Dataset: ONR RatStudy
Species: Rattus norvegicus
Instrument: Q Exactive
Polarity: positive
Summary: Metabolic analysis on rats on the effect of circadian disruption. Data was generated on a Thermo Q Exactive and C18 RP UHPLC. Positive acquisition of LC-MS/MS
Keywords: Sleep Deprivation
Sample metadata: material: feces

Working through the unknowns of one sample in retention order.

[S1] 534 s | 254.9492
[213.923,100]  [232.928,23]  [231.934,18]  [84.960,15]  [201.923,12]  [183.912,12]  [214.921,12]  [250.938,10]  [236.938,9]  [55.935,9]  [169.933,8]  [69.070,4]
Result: Likely inorganic or metal-containing ion. Confidence 0.80.

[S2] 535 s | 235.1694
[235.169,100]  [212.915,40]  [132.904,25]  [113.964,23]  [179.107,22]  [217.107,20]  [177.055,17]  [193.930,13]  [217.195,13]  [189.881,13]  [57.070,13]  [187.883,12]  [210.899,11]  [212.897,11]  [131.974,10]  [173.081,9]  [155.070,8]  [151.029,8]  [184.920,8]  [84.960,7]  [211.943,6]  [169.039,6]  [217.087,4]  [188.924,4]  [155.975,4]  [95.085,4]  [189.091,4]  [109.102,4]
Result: Best ion formula, uncertain: C15H23O2+. This scan alone may not settle the call. Much of the strong signal is not assigned to this ion.

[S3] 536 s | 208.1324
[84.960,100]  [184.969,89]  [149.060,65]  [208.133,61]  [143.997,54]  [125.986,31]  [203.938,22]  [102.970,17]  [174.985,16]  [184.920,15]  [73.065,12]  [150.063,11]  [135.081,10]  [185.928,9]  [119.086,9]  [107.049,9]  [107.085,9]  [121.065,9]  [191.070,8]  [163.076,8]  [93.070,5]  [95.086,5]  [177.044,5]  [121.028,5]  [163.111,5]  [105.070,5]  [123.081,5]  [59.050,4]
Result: Best ion formula, uncertain: C12H18NO2+. This spectrum alone may not be enough to confirm it. Much of the strong signal is not assigned to this ion.

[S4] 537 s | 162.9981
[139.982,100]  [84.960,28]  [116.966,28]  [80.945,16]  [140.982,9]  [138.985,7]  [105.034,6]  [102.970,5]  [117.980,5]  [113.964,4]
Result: Likely inorganic or metal-containing ion. Confidence 0.80.

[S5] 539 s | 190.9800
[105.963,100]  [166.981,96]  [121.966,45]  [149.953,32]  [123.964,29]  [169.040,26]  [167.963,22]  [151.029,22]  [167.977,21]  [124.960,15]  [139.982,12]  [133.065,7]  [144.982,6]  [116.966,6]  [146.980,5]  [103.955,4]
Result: Likely inorganic or metal-containing ion. Confidence 0.80.

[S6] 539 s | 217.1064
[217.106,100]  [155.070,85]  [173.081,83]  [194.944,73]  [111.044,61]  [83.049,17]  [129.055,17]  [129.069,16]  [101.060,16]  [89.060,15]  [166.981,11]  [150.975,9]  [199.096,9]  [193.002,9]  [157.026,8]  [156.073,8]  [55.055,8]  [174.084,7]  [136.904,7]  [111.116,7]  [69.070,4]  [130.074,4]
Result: Tentatively Lactone G (AA-DEG), O=C1CCCCC(=O)OCCOCCO1 or a related isomer (C10H16O5, [M+H]+). Confidence 0.58.
Possible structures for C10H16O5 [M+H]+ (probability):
- 0.44 Lactone G (AA-DEG), O=C1CCCCC(=O)OCCOCCO1
- 0.56 none of these
Assigned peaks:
- m/z 217.106 C10H17O5+ precursor
- m/z 199.096 C10H15O4+
- m/z 173.081 C8H13O4+
- m/z 155.070 C8H11O3+
- m/z 129.055 C6H9O3+
- m/z 111.116 C8H15+
- m/z 111.044 C6H7O2+
- m/z 101.060 C5H9O2+
- m/z 89.060 C4H9O2+
- m/z 83.049 C5H7O+
- m/z 69.070 C5H9+
- m/z 55.055 C4H7+

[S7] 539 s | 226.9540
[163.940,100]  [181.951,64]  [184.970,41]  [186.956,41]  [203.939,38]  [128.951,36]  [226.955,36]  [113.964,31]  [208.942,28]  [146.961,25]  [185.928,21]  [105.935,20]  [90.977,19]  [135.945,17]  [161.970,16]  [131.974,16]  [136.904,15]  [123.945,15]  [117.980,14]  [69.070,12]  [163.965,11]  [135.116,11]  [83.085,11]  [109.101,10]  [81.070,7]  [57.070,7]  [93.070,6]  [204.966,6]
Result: Likely inorganic or metal-containing ion. Confidence 0.80.
